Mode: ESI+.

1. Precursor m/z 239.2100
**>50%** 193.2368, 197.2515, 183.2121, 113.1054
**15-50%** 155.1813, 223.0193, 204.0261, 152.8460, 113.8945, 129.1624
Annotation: Ion formula probably C14H27N2O+. A better scan would help confirm this. Much of the strong signal is not assigned to this ion. It comes off at 717 s.

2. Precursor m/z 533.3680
**>50%** 142.1223 [C8H16NO+]
**15-50%** 392.2533 [C21H34N3O4+ (C8H15NO lost)], 308.1962 [C16H26N3O3+]
**4-15%** 374.2428 [C21H32N3O3+ (C8H17NO2 lost)]
Annotation: C29H49N4O5+; most likely C29H48N4O5 as [M+H]+. No structure assigned. It comes off at 670 s.
Ranked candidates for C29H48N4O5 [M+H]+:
- 0.10 CNCC1OCCCCC(C)Oc2ccc(NC(=O)NC3CCCCC3)cc2C(=O)N(C(C)CO)CC1C
- 0.03 CC(C)NC(=O)Nc1ccc2c(c1)C(=O)N(C(C)CO)CC(C)C(CNCC1CC1)OCCCCC(C)O2 (in silico)
- 0.87 something else

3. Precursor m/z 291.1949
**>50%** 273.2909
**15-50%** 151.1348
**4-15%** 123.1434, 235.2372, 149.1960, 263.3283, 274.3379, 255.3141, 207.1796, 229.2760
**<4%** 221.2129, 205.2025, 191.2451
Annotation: Composition C18H27O3+; not identified further. A better scan would help confirm this. Much of the strong signal is not assigned to this ion. It comes off at 634 s.

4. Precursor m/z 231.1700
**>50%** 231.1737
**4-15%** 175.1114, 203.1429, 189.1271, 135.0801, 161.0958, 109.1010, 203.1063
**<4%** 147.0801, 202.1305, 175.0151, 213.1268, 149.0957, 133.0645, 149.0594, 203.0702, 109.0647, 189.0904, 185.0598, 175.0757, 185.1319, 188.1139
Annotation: Small ions: 109.1010 C8H13+, 109.0647 C7H9O+. No confident formula. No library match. It comes off at 628 s.

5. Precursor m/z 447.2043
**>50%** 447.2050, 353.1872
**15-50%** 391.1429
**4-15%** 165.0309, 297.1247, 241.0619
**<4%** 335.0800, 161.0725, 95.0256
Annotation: Precursor loses C4H8 to 391.1429. Tentative formulas, best first: C21H37O6P2+ (score 0.38, explains 100%). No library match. It comes off at 667 s.

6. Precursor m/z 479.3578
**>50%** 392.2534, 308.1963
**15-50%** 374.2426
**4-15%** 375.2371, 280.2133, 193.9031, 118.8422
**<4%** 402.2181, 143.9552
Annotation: Tentative formulas, best first: C26H47N4O4+ (score 0.26, explains 71%). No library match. It comes off at 657 s.

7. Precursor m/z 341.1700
**>50%** 219.1011 [C13H15O3+ (C3H10N2O3 lost)]
**15-50%** 149.0594 [C9H9O2+ (C7H16N2O4 lost)]
**<4%** 323.1635
Annotation: Ion formula probably C16H25N2O6+. It comes off at 748 s.

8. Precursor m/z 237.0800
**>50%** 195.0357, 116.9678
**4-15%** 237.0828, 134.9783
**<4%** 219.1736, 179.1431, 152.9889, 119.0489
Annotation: Probably not a sample metabolite as such: calcium adduct ion, CaC8H21O3S+. It comes off at 631 s.

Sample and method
Source: Homo sapiens
Instrument: LTQ Orbitrap Velos
Method: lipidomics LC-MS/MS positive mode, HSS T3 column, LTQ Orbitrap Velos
Time: 36 h
Treatment: icMERS-CoV infection
Material: primary human airway epithelial cells
Project: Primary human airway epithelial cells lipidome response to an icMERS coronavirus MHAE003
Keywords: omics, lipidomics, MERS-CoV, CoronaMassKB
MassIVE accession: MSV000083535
